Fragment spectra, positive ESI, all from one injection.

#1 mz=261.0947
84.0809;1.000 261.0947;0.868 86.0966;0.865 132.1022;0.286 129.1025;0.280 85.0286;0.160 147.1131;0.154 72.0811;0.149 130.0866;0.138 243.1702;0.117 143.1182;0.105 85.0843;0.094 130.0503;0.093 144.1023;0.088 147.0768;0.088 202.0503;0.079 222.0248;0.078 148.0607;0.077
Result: Small ions: 130.0866 C6H12NO2+, 130.0503 C5H8NO3+, 129.1025 C6H13N2O+, 86.0966 C5H12N+, 85.0286 C4H5O2+, 84.0809 C5H10N+, 72.0811 C4H10N+. It comes off at 21 s.

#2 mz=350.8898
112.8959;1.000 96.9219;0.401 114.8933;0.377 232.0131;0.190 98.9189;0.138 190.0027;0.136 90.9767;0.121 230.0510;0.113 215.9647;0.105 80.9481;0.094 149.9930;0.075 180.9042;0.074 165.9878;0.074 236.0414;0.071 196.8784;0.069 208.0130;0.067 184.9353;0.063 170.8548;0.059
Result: Likely inorganic or metal-containing ion. (p = 0.65). It comes off at 14 s.

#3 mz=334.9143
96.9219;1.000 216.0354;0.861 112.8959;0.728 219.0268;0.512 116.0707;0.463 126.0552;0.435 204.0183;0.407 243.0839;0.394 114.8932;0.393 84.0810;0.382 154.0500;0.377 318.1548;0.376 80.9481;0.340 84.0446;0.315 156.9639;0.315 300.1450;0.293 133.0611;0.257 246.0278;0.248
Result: Small ions: 126.0552 C6H8NO2+, 116.0707 C5H10NO2+, 84.0810 C5H10N+, 84.0446 C4H6NO+. It comes off at 15 s.

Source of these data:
Organism or sample type: Homo sapiens
Mass spectrometer: Q Exactive
Study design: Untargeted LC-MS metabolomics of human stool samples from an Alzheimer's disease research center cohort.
Material: stool
Data set: U19 Stanford ADRC Samples
